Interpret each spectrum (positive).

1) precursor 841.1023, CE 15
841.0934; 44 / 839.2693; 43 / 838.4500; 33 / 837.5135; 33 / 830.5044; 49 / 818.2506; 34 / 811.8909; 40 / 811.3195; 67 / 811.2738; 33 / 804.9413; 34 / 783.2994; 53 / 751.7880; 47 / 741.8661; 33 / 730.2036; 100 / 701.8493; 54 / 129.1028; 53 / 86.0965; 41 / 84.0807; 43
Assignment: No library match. No confident formula. The spectrum may be mixed. Eluted at 557 s.

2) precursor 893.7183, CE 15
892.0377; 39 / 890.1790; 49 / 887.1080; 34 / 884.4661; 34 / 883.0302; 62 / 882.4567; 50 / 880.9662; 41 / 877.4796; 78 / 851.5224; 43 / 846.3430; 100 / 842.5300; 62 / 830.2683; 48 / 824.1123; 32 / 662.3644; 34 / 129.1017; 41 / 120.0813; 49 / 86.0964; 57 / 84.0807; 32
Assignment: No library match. No confident formula. The spectrum may be mixed. Eluted at 557 s.

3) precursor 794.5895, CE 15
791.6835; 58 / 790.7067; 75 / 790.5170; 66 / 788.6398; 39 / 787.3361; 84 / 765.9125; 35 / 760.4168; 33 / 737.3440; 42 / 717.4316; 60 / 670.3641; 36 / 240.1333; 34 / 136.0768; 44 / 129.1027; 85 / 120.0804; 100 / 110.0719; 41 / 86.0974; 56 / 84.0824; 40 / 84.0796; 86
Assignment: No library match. No confident formula. The spectrum may be mixed. Eluted at 560 s.

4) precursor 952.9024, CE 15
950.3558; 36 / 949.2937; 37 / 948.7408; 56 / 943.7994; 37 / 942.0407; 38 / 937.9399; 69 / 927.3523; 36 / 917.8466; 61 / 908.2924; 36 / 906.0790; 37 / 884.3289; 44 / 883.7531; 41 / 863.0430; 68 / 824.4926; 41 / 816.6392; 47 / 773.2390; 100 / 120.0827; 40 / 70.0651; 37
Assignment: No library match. No confident formula. The spectrum may be mixed. Eluted at 560 s.

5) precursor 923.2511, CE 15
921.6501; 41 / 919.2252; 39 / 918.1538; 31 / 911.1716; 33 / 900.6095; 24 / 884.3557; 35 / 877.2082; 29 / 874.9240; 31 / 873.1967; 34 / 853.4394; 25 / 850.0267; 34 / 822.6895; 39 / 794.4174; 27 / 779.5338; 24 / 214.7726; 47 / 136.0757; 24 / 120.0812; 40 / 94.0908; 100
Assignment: Ion formula probably C31H55N7O17P3S+. The selected precursor is its M+1 isotope peak. The spectrum may be mixed. Eluted at 561 s.

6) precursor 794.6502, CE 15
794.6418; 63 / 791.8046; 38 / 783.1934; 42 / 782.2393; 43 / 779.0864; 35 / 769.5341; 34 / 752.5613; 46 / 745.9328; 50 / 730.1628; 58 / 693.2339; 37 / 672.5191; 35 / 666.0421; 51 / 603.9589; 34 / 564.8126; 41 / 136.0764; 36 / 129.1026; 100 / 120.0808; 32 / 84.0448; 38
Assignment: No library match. No confident formula. The spectrum may be mixed. Eluted at 566 s.

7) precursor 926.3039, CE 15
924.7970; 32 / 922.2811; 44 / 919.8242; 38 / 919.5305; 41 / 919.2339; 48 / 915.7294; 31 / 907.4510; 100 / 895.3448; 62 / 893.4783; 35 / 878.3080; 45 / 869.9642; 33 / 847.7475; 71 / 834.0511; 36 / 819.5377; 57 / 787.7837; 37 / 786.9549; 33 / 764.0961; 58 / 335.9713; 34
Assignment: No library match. No confident formula. The spectrum may be mixed. Eluted at 568 s.

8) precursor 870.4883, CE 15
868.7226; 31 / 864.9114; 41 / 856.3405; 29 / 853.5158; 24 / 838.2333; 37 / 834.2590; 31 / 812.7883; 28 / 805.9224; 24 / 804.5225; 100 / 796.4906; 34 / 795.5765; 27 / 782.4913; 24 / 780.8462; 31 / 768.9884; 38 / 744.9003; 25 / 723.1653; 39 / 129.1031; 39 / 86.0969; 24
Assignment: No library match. No confident formula. Losses from the precursor: C2H2O3 to 796.4906. The spectrum may be mixed. Eluted at 569 s.

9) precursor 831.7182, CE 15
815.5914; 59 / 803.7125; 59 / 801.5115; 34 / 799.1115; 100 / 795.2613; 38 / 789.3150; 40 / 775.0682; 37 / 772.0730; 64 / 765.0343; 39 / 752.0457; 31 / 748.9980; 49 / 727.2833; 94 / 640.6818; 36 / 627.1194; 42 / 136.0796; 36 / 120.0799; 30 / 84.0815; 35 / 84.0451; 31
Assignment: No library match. No confident formula. The spectrum may be mixed. Eluted at 572 s.

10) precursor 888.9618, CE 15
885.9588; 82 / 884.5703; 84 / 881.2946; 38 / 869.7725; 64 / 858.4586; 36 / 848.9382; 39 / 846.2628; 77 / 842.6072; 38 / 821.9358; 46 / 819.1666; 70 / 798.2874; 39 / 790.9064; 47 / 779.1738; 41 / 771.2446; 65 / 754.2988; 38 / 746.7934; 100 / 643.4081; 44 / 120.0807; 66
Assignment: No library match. No confident formula. The spectrum may be mixed. Eluted at 574 s.

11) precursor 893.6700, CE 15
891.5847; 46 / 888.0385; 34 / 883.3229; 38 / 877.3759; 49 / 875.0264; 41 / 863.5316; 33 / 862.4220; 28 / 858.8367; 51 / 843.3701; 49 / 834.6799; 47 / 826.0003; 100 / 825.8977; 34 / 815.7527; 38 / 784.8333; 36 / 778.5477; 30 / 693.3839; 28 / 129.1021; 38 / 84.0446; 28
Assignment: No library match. No confident formula. The spectrum may be mixed. Eluted at 579 s.

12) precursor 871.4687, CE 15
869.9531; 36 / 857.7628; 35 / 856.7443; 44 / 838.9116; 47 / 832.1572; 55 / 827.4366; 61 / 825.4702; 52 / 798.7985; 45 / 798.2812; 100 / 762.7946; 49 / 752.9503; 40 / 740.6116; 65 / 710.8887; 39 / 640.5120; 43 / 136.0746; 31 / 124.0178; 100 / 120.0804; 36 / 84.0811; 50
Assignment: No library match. No confident formula. The spectrum may be mixed. Eluted at 581 s.

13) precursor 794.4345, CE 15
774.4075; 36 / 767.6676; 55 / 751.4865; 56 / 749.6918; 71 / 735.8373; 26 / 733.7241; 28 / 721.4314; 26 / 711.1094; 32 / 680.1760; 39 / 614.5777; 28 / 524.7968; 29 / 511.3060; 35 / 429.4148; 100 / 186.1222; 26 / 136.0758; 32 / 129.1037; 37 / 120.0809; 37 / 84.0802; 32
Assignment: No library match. No confident formula. The spectrum may be mixed. Eluted at 583 s.

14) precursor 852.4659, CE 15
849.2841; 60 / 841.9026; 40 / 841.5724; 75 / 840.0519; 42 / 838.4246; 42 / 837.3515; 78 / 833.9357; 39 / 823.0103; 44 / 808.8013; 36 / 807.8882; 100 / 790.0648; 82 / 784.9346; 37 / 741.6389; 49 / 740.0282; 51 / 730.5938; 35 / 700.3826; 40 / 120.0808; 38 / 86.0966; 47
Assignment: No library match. No confident formula. The spectrum may be mixed. Eluted at 589 s.

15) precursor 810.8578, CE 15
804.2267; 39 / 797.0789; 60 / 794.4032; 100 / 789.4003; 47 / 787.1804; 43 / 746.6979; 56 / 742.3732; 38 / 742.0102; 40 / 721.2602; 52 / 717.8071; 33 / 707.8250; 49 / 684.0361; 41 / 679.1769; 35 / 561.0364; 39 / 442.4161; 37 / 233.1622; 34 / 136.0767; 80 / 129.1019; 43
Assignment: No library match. No confident formula. The spectrum may be mixed. Eluted at 589 s.

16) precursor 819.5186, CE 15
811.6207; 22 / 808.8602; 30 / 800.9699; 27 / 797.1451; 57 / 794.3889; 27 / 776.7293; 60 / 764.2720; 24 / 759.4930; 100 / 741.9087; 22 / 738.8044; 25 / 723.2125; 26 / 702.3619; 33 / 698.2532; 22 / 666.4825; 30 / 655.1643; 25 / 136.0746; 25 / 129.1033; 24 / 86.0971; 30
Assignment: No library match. No confident formula. Losses from the precursor: C2H4O2 to 759.4930. The spectrum may be mixed. Eluted at 591 s.

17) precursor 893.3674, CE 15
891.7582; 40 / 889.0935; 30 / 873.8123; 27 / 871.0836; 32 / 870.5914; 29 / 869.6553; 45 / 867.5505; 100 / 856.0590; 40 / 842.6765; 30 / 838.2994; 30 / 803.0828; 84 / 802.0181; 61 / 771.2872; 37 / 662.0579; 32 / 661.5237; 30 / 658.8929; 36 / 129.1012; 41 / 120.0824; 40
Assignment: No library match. No confident formula. The spectrum may be mixed. Eluted at 597 s.

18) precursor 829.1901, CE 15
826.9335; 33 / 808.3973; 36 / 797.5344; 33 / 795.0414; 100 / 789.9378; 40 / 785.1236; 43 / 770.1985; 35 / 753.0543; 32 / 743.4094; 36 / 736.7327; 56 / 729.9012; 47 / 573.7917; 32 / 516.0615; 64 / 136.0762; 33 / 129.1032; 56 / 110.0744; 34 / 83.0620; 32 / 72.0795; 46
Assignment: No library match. No confident formula. The spectrum may be mixed. Eluted at 601 s.

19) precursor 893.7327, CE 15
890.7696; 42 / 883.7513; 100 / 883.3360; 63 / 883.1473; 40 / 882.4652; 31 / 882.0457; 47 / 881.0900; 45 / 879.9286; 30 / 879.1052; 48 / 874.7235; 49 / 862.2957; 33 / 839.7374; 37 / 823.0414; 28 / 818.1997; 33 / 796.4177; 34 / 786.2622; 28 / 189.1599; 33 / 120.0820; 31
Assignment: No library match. No confident formula. The spectrum may be mixed. Eluted at 602 s.

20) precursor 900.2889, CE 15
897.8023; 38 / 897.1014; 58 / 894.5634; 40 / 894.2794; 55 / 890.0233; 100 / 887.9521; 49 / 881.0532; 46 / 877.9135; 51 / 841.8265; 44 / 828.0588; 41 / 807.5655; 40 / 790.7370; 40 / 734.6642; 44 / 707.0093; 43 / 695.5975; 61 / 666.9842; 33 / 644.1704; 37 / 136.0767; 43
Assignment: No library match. No confident formula. The spectrum may be mixed. Eluted at 607 s.

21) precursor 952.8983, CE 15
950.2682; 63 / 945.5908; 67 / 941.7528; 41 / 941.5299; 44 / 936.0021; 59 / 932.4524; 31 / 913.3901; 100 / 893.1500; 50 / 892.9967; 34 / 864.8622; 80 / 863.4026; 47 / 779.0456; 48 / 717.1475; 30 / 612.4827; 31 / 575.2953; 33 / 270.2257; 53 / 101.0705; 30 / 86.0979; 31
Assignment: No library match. No confident formula. The spectrum may be mixed. Eluted at 615 s.

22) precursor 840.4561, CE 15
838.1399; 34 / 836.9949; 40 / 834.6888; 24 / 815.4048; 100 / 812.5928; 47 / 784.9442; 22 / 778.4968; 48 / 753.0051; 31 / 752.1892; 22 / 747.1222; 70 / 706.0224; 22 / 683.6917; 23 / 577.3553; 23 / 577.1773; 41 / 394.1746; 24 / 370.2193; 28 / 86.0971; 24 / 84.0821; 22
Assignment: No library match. No confident formula. The spectrum may be mixed. Eluted at 615 s.

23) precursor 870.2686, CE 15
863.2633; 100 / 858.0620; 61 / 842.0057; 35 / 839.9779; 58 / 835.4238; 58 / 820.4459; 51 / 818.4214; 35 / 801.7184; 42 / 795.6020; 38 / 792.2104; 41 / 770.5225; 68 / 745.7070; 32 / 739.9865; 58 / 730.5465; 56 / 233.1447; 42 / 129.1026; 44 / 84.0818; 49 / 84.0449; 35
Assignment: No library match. No confident formula. The spectrum may be mixed. Eluted at 616 s.

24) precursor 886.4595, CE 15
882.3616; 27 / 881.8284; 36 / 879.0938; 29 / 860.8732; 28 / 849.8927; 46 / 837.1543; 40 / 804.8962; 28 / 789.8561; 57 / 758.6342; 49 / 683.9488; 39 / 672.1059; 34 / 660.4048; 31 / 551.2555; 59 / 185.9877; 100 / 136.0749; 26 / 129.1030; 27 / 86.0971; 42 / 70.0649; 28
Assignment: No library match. No confident formula. The spectrum may be mixed. Eluted at 618 s.

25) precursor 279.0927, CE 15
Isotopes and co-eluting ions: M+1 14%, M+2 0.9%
279.0918; 63 "precursor" / 238.0871; 7 / 230.1024; 6 / 222.1065; 6 / 202.0491; 25 / 201.0459; 100 "C12H10OP+ loss of C6H6" / 198.1467; 6 / 185.0511; 6 / 183.0356; 11 / 174.0535; 7 / 173.0515; 33 / 171.8668; 5 / 147.0273; 7 / 142.0794; 7 / 122.9990; 9 "C6H4OP+ loss of C12H12" / 105.0701; 7 / 81.0708; 9 / 72.9371; 6
Assignment: [M+H]+ of C18H15OP; best candidate, uncertain: Triphenylphosphine oxide, O=P(c1ccccc1)(c1ccccc1)c1ccccc1. Likely class: Benzene and substituted derivatives. Eluted at 632 s.
Ranked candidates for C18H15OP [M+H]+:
- Triphenylphosphine oxide, O=P(c1ccccc1)(c1ccccc1)c1ccccc1: 0.69
- other: 0.31

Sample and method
Mass spectrometer: Waters SYNAPT G2-S
